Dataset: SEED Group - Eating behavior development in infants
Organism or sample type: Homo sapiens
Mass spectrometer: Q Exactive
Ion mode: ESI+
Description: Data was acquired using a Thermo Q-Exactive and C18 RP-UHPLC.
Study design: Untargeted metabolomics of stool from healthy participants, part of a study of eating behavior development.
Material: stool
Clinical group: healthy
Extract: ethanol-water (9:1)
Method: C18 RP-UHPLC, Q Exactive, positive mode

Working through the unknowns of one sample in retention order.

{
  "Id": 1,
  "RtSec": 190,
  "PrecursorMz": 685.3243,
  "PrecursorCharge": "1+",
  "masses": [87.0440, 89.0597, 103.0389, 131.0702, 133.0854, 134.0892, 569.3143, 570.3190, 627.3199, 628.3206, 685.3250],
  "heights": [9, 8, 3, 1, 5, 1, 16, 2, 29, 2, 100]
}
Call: Best ion formula, uncertain: C28H54NaO17+. Confidence 0.51.
Peaks:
  685.3250 C28H54NaO17+ (precursor)
  131.0702 C6H11O3+
  103.0389 C4H7O3+
  89.0597 C4H9O2+
  87.0440 C4H7O2+

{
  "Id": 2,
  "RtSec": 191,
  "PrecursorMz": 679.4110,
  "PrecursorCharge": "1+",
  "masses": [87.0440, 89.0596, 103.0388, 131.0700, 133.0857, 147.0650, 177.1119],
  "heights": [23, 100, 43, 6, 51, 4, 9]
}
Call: [M+H]+ of C30H62O16, probably HO-PEG15-OH, OCCOCCOCCOCCOCCOCCOCCOCCOCCOCCOCCOCCOCCOCCOCCO. Class: Organooxygen compounds. Confidence 0.85.
Peaks:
  177.1119 C8H17O4+
  147.0650 C6H11O4+
  131.0700 C6H11O3+
  103.0388 C4H7O3+
  89.0596 C4H9O2+
  87.0440 C4H7O2+
Ranked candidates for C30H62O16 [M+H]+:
  HO-PEG15-OH, OCCOCCOCCOCCOCCOCCOCCOCCOCCOCCOCCOCCOCCOCCOCCO (0.85)
  something else (0.15)

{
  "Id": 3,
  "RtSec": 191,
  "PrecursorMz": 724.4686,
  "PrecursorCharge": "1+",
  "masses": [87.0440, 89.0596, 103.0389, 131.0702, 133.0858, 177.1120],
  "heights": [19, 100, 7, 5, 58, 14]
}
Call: Best ion formula, uncertain: C32H70NO16+. Confidence 0.59.
Peaks:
  177.1120 C8H17O4+
  131.0702 C6H11O3+
  103.0389 C4H7O3+
  89.0596 C4H9O2+
  87.0440 C4H7O2+
Ranked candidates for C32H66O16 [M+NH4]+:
  OCCOCCOCCOCCOCCOCCOCCOCCCCOCCOCCOCCOCCOCCOCCOCCO (in silico) (0.11)
  CCOCCOCCOCCOCCOCCOCCOCCOCCOCCOCCOCCOCCOCCOCCOCCO (0.04)
  something else (0.85)

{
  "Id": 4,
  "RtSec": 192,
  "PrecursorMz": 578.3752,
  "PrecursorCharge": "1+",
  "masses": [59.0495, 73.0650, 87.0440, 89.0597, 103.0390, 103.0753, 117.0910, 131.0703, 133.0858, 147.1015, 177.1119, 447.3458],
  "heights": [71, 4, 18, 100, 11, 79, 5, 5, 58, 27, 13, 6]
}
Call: [M+NH4]+ of C25H52O13, probably COCCOCCOCCOCCOCCOCCOCCOCCOCCOCCOCCOCCO. Class: Organooxygen compounds. Confidence 0.73.
Peaks:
  177.1119 C8H17O4+
  147.1015 C7H15O3+
  131.0703 C6H11O3+
  117.0910 C6H13O2+
  103.0753 C5H11O2+
  103.0390 C4H7O3+
  89.0597 C4H9O2+
  87.0440 C4H7O2+
  73.0650 C4H9O+
  59.0495 C3H7O+
Ranked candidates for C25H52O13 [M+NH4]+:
  COCCOCCOCCOCCOCCOCCOCCOCCOCCOCCOCCOCCO (0.73)
  something else (0.27)

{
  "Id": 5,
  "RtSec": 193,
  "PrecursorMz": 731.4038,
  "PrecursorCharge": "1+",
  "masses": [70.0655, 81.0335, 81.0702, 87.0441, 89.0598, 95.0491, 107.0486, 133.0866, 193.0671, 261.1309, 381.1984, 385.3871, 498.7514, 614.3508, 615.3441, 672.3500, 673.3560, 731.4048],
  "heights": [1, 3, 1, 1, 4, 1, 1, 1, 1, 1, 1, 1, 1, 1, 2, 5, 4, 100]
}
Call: Small ions: 95.0491 C6H7O+, 89.0598 C4H9O2+, 87.0441 C4H7O2+, 81.0702 C6H9+, 81.0335 C5H5O+, 70.0655 C4H8N+. Often a marker: 89.0598 (polyethylene glycol unit), 70.0655 (proline immonium); isomers are possible. No formula scored well. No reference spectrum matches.

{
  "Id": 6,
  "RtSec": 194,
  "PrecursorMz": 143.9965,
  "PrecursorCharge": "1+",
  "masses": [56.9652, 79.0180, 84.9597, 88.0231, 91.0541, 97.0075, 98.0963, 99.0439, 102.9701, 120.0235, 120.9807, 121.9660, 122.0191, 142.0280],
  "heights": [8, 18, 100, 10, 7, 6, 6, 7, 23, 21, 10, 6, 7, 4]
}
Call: Likely inorganic or metal-containing ion. Confidence 0.80.

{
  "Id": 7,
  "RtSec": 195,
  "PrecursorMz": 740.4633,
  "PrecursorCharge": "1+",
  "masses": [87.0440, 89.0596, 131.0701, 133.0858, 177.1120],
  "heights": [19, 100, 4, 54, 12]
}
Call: [M+NH4]+ of C32H66O17, probably HO-PEG16-OH, OCCOCCOCCOCCOCCOCCOCCOCCOCCOCCOCCOCCOCCOCCOCCOCCO. Class: Organooxygen compounds. Confidence 0.84.
Peaks:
  177.1120 C8H17O4+
  131.0701 C6H11O3+
  89.0596 C4H9O2+
  87.0440 C4H7O2+
Ranked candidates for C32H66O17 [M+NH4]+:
  HO-PEG16-OH, OCCOCCOCCOCCOCCOCCOCCOCCOCCOCCOCCOCCOCCOCCOCCOCCO (0.84)
  something else (0.16)

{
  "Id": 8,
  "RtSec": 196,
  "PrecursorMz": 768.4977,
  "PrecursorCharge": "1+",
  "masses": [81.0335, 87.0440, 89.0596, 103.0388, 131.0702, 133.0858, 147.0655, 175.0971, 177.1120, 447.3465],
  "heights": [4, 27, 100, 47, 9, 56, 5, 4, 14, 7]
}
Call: Best ion formula, uncertain: C34H74NO17+. A better scan would help confirm this. Confidence 0.70.
Peaks:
  177.1120 C8H17O4+
  175.0971 C8H15O4+
  147.0655 C6H11O4+
  131.0702 C6H11O3+
  103.0388 C4H7O3+
  89.0596 C4H9O2+
  87.0440 C4H7O2+
  81.0335 C5H5O+

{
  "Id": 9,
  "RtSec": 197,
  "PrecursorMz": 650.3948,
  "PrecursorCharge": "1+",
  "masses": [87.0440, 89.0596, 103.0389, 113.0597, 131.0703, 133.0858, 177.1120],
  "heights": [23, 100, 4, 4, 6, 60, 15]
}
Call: Likely formula C28H56O15 ([M+NH4]+, ion C28H60NO15+). Confidence 0.90.
Peaks:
  177.1120 C8H17O4+
  131.0703 C6H11O3+
  113.0597 C6H9O2+
  103.0389 C4H7O3+
  89.0596 C4H9O2+
  87.0440 C4H7O2+
Ranked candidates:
  COC(=O)CCOCCOCCOCCOCCOCCOCCOCCOCCOCCOCCOCCOCCO as [M+NH4]+ (0.24)
  CC(=O)OCCOCCOCCOCCOCCOCCOCCOCCOCCOCCOCCOCCOCCO as [M+NH4]+ (0.09)
  NOCCOCCOCCOCCOCCOCCOCCOCCOCCOCCOCCOCCOCCOCCO as [M+H]+ (0.07)
  O=CCOCCOCCOCCOCCOCCOCCOCCOCCOCCOCCOCCOCCOCCO as [M+NH4]+ (in silico) (0.03)
  something else (0.57)

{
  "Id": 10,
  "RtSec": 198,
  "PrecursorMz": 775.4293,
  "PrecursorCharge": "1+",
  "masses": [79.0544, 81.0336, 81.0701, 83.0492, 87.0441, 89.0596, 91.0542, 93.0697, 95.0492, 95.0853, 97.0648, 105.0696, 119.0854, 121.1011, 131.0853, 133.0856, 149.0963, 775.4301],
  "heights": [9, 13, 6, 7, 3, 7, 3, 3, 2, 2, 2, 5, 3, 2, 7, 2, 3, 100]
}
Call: Small ions: 149.0963 C10H13O+, 131.0853 C10H11+, 121.1011 C9H13+, 119.0854 C9H11+, 105.0696 C8H9+, 97.0648 C6H9O+, 95.0853 C7H11+, 95.0492 C6H7O+, 93.0697 C7H9+, 91.0542 C7H7+, 89.0596 C4H9O2+, 87.0441 C4H7O2+, 83.0492 C5H7O+, 81.0701 C6H9+, 81.0336 C5H5O+, 79.0544 C6H7+. Often a marker: 91.0542 (benzyl or tropylium), 89.0596 (polyethylene glycol unit); isomers are possible. No formula scored well. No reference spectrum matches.

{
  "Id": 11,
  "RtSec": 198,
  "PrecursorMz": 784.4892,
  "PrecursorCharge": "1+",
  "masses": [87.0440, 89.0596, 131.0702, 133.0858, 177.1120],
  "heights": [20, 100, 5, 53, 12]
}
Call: [M+NH4]+ of C34H70O18, probably HO-PEG17-OH, OCCOCCOCCOCCOCCOCCOCCOCCOCCOCCOCCOCCOCCOCCOCCOCCOCCO. Class: Organooxygen compounds. Confidence 0.87.
Peaks:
  177.1120 C8H17O4+
  131.0702 C6H11O3+
  89.0596 C4H9O2+
  87.0440 C4H7O2+
Ranked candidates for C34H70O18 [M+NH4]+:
  HO-PEG17-OH, OCCOCCOCCOCCOCCOCCOCCOCCOCCOCCOCCOCCOCCOCCOCCOCCOCCO (0.87)
  something else (0.13)

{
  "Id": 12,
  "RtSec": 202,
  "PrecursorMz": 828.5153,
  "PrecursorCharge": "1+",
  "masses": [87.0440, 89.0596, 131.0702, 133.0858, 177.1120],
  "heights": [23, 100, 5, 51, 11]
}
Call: [M+NH4]+ of C36H74O19, probably OCCOCCOCCOCCOCCOCCOCCOCCOCCOCCOCCOCCOCCOCCOCCOCCOCCOCCO. Class: Organooxygen compounds. Confidence 0.70.
Peaks:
  177.1120 C8H17O4+
  131.0702 C6H11O3+
  89.0596 C4H9O2+
  87.0440 C4H7O2+
Ranked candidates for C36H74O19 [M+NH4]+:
  OCCOCCOCCOCCOCCOCCOCCOCCOCCOCCOCCOCCOCCOCCOCCOCCOCCOCCO (0.70)
  something else (0.30)

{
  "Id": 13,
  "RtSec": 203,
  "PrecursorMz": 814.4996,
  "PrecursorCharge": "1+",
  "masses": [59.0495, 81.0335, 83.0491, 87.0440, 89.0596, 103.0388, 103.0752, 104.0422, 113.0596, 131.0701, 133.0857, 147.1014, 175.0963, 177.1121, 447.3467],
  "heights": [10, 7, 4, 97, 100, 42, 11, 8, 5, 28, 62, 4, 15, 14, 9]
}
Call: Likely formula C35H72O19 ([M+NH4]+, ion C35H76NO19+). A better scan would help confirm this. Confidence 0.84.
Peaks:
  447.3467 C28H47O4+
  177.1121 C8H17O4+
  175.0963 C8H15O4+
  147.1014 C7H15O3+
  131.0701 C6H11O3+
  113.0596 C6H9O2+
  103.0752 C5H11O2+
  103.0388 C4H7O3+
  89.0596 C4H9O2+
  87.0440 C4H7O2+
  83.0491 C5H7O+
  81.0335 C5H5O+
  59.0495 C3H7O+
Ranked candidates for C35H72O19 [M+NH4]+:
  OCCOCCOCCOCCOCCOCCOCCOCCOCCOCCOCCOCCOCCOCCOCCOCCOCC(O)CO (in silico) (0.06)
  OCCOCCOCCOCCOCC(COCCOCCOCCO)(COCCOCCOCCOCCO)COCCOCCOCCOCCO (0.04)
  something else (0.90)

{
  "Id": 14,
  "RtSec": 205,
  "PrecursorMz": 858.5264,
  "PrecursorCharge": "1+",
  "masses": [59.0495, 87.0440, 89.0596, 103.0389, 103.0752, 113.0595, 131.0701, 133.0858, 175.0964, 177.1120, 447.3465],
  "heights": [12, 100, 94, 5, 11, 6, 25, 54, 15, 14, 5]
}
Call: Best ion formula, uncertain: C37H80NO20+. Confidence 0.69.
Peaks:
  447.3465 C28H47O4+
  177.1120 C8H17O4+
  175.0964 C8H15O4+
  131.0701 C6H11O3+
  113.0595 C6H9O2+
  103.0752 C5H11O2+
  103.0389 C4H7O3+
  89.0596 C4H9O2+
  87.0440 C4H7O2+
  59.0495 C3H7O+

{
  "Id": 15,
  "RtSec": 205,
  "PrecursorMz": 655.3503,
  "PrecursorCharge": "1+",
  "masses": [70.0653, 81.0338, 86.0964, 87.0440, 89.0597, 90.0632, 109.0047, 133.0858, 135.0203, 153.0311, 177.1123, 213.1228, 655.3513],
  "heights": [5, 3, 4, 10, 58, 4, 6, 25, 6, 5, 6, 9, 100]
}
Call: Likely formula C28H56O15 ([M+Na]+, ion C28H56NaO15+). This ion alone may not settle the call. Confidence 0.86.
Peaks:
  655.3513 C28H56NaO15+ (precursor)
  177.1123 C8H17O4+
  89.0597 C4H9O2+
  87.0440 C4H7O2+
  81.0338 C5H5O+

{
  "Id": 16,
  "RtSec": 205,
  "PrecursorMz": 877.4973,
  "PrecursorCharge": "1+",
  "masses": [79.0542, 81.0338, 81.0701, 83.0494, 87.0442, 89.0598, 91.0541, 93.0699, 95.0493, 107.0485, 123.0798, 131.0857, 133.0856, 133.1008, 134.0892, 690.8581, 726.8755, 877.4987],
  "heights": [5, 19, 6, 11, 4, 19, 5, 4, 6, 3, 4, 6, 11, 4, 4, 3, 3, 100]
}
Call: Tentatively OCCOCCOCCOCCOCCOCCOCCOCCOCCOCCOCCOCCOCCOCCOCCOCCOCCOCCOCCO (C38H78O20, [M+Na]+). Class: Organooxygen compounds. This ion alone may not settle the call. Confidence 0.68.
Peaks:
  877.4987 C38H78NaO20+ (precursor)
  131.0857 C10H11+
  123.0798 C8H11O+
  107.0485 C7H7O+
  95.0493 C6H7O+
  93.0699 C7H9+
  91.0541 C7H7+
  89.0598 C4H9O2+
  87.0442 C4H7O2+
  83.0494 C5H7O+
  81.0701 C6H9+
  81.0338 C5H5O+
  79.0542 C6H7+

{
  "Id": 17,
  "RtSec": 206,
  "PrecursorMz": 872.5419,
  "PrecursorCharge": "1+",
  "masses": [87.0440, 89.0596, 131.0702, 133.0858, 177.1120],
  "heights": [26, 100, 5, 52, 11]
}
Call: [M+NH4]+ of C38H78O20, probably OCCOCCOCCOCCOCCOCCOCCOCCOCCOCCOCCOCCOCCOCCOCCOCCOCCOCCOCCO. Confidence 0.73.
Peaks:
  177.1120 C8H17O4+
  131.0702 C6H11O3+
  89.0596 C4H9O2+
  87.0440 C4H7O2+
Ranked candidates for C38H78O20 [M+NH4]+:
  OCCOCCOCCOCCOCCOCCOCCOCCOCCOCCOCCOCCOCCOCCOCCOCCOCCOCCOCCO (0.73)
  something else (0.27)

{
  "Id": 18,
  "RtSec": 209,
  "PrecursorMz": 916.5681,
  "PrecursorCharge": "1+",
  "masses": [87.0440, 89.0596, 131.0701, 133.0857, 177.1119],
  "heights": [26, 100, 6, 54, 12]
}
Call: [M+NH4]+ of C40H82O21, probably OCCOCCOCCOCCOCCOCCOCCOCCOCCOCCOCCOCCOCCOCCOCCOCCOCCOCCOCCOCCO. Class: Organooxygen compounds. Confidence 0.77.
Peaks:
  177.1119 C8H17O4+
  131.0701 C6H11O3+
  89.0596 C4H9O2+
  87.0440 C4H7O2+
Ranked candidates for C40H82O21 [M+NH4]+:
  OCCOCCOCCOCCOCCOCCOCCOCCOCCOCCOCCOCCOCCOCCOCCOCCOCCOCCOCCOCCO (0.77)
  something else (0.23)

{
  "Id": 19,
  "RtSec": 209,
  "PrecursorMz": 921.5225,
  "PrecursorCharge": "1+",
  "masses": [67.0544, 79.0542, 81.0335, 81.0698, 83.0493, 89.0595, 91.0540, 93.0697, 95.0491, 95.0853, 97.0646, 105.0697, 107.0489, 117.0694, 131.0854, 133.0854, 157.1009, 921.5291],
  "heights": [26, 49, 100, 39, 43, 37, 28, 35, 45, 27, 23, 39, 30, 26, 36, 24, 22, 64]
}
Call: Small ions: 157.1009 C12H13+, 131.0854 C10H11+, 117.0694 C9H9+, 107.0489 C7H7O+, 105.0697 C8H9+, 97.0646 C6H9O+, 95.0853 C7H11+, 95.0491 C6H7O+, 93.0697 C7H9+, 91.0540 C7H7+, 89.0595 C4H9O2+, 83.0493 C5H7O+, 81.0698 C6H9+, 81.0335 C5H5O+, 79.0542 C6H7+, 67.0544 C5H7+. Often a marker: 91.0540 (benzyl or tropylium), 89.0595 (polyethylene glycol unit); isomers are possible. No formula scored well. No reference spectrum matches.

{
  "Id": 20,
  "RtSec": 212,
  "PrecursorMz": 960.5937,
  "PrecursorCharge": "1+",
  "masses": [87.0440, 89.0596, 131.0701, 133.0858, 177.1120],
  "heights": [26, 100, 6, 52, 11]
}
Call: [M+NH4]+ of C42H86O22, probably OCCOCCOCCOCCOCCOCCOCCOCCOCCOCCOCCOCCOCCOCCOCCOCCOCCOCCOCCOCCOCCO. Class: Organooxygen compounds. Confidence 0.77.
Peaks:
  177.1120 C8H17O4+
  131.0701 C6H11O3+
  89.0596 C4H9O2+
  87.0440 C4H7O2+
Ranked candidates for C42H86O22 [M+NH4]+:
  OCCOCCOCCOCCOCCOCCOCCOCCOCCOCCOCCOCCOCCOCCOCCOCCOCCOCCOCCOCCOCCO (0.77)
  something else (0.23)

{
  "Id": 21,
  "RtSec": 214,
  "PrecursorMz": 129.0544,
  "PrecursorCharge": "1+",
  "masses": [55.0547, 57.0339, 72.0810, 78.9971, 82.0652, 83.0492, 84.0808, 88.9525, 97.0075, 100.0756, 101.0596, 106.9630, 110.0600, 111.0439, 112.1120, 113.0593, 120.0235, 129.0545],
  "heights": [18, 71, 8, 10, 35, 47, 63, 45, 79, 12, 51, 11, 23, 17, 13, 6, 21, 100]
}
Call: Precursor loses H2O to 111.0439, CO to 101.0596, CH2O2 to 83.0492, C2H2O3 to 55.0547. Small ions: 111.0439 C6H7O2+, 101.0596 C5H9O2+, 83.0492 C5H7O+, 57.0339 C3H5O+, 55.0547 C4H7+. No formula scored well. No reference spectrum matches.

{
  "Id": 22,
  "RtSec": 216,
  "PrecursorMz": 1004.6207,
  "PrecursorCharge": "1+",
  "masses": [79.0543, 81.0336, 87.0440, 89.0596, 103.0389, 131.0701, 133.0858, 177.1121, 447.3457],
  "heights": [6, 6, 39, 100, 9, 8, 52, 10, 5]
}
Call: [M+NH4]+ of C44H90O23, probably OCCOCCOCCOCCOCCOCCOCCOCCOCCOCCOCCOCCOCCOCCOCCOCCOCCOCCOCCOCCOCCOCCO. Class: Organooxygen compounds. Confidence 0.73.
Peaks:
  447.3457 C28H47O4+
  177.1121 C8H17O4+
  131.0701 C6H11O3+
  103.0389 C4H7O3+
  89.0596 C4H9O2+
  87.0440 C4H7O2+
  81.0336 C5H5O+
  79.0543 C6H7+
Ranked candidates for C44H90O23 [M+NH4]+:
  OCCOCCOCCOCCOCCOCCOCCOCCOCCOCCOCCOCCOCCOCCOCCOCCOCCOCCOCCOCCOCCOCCO (0.73)
  something else (0.27)

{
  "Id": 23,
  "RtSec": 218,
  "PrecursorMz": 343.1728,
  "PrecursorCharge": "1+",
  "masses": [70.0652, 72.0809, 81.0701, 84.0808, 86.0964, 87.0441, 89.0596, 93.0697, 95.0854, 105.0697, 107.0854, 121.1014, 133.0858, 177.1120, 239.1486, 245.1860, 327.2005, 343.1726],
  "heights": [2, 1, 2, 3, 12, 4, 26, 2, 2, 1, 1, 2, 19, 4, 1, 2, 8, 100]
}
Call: Small ions: 121.1014 C9H13+, 95.0854 C7H11+, 93.0697 C7H9+, 89.0596 C4H9O2+, 87.0441 C4H7O2+, 86.0964 C5H12N+, 84.0808 C5H10N+, 81.0701 C6H9+, 70.0652 C4H8N+. Often a marker: 89.0596 (polyethylene glycol unit), 86.0964 (leucine or isoleucine immonium); isomers are possible. No formula scored well. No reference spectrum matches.

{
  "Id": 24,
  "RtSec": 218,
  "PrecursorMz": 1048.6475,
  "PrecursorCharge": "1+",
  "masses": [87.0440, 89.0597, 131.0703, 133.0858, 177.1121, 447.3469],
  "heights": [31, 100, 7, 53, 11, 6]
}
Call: Tentatively OCCOCCOCCOCCOCCOCCOCCOCCOCCOCCOCCOCCOCCOCCOCCOCCOCCOCCOCCOCCOCCOCCOCCO (C46H94O24, [M+NH4]+). A better scan would help confirm this. Confidence 0.61.
Peaks:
  447.3469 C28H47O4+
  177.1121 C8H17O4+
  131.0703 C6H11O3+
  89.0597 C4H9O2+
  87.0440 C4H7O2+
Ranked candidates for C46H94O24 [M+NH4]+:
  OCCOCCOCCOCCOCCOCCOCCOCCOCCOCCOCCOCCOCCOCCOCCOCCOCCOCCOCCOCCOCCOCCOCCO (0.61)
  something else (0.39)

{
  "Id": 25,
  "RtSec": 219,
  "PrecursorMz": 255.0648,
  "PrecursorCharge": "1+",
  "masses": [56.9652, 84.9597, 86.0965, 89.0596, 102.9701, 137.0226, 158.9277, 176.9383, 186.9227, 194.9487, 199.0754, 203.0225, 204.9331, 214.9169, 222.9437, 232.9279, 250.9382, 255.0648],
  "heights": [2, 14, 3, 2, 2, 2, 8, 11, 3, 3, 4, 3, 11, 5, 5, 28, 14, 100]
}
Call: Likely inorganic or metal-containing ion. Confidence 0.80.
